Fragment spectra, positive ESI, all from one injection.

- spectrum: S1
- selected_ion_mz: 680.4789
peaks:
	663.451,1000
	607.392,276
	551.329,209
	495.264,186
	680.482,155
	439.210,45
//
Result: [M+NH4]+ of C42H63O4P; best candidate, uncertain: Tris(2,4-di-tert-butylphenyl)phosphate, CC(C)(C)c1ccc(OP(=O)(Oc2ccc(C(C)(C)C)cc2C(C)(C)C)Oc2ccc(C(C)(C)C)cc2C(C)(C)C)c(C(C)(C)C)c1. Likely class: Organic phosphoric acids and derivatives. Confidence 0.61. Observed at 9.7 min.
Peak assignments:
  680.482: precursor
  663.451: C42H64O4P+
  607.392: C38H56O4P+
  551.329: C34H48O4P+
  495.264: C30H40O4P+
Possible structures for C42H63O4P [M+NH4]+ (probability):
  Tris(2,4-di-tert-butylphenyl)phosphate, CC(C)(C)c1ccc(OP(=O)(Oc2ccc(C(C)(C)C)cc2C(C)(C)C)Oc2ccc(C(C)(C)C)cc2C(C)(C)C)c(C(C)(C)C)c1, p=0.61
  tris(3,5-ditert-butylphenyl) phosphate, CC(C)(C)c1cc(OP(=O)(Oc2cc(C(C)(C)C)cc(C(C)(C)C)c2)Oc2cc(C(C)(C)C)cc(C(C)(C)C)c2)cc(C(C)(C)C)c1, p=0.04
  something else, p=0.35

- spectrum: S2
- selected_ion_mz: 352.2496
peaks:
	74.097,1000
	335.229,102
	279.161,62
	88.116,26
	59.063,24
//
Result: Best ion formula, uncertain: C20H34NO4+. Confidence 0.75. Observed at 9.6 min.
Peak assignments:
  74.097: C4H12N+

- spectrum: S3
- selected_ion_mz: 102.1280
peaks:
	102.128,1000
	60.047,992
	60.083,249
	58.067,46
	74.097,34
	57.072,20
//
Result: Best ion formula, uncertain: C6H16N+. Much of the strong signal is not assigned to this ion. Observed at 9.6 min.

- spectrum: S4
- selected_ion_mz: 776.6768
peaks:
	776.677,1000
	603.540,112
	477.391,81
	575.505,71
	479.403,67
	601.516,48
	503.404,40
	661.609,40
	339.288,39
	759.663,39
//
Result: Best ion formula, uncertain: C48H90NO6+. Confidence 0.86. Observed at 9.5 min.
Peak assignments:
  776.677: precursor
  661.609: C43H81O4+
  601.516: C39H69O4+
  575.505: C37H67O4+
  477.391: C30H53O4+
  339.288: C21H39O3+

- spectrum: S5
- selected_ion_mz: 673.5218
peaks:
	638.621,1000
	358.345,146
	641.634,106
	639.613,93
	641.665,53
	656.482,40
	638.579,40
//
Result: Reads as inorganic or metal-containing ion. A better scan would help confirm this. Confidence 0.78. Observed at 9.3 min.

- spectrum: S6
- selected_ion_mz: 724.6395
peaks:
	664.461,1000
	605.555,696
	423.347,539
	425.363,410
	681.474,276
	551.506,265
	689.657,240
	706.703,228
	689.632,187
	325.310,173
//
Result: Best ion formula, uncertain: C44H86NO6+. A better scan would help confirm this. Confidence 0.51. Observed at 9.5 min.
Peak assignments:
  689.632: C44H83NO4+•
  605.555: C42H71NO+•
  551.506: C35H67O4+
  425.363: C26H49O4+
  423.347: C26H47O4+
  325.310: C21H41O2+

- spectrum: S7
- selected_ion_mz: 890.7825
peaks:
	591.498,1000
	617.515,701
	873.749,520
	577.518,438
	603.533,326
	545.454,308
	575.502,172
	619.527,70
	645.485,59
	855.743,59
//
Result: Best ion formula, uncertain: C55H104NO7+. Observed at 9.6 min.
Peak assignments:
  873.749: C55H101O7+
  855.743: C55H99O6+
  619.527: C39H71O5+
  617.515: C39H69O5+
  603.533: C39H71O4+
  591.498: C37H67O5+
  577.518: C37H69O4+
  575.502: C37H67O4+
  545.454: C35H61O4+

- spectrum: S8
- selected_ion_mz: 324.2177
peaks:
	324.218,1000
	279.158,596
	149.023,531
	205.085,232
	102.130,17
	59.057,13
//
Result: Best ion formula, uncertain: C18H30NO4+. A better scan would help confirm this. Confidence 0.89. Observed at 9.7 min.
Peak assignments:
  324.218: precursor
  279.158: C16H23O4+
  149.023: C8H5O3+

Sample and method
Species: Mus musculus
Time: 16 weeks of age
Strain: C57BL/6
Treatment: high-fat diet plus streptozotocin
Material: sciatic nerve
Study: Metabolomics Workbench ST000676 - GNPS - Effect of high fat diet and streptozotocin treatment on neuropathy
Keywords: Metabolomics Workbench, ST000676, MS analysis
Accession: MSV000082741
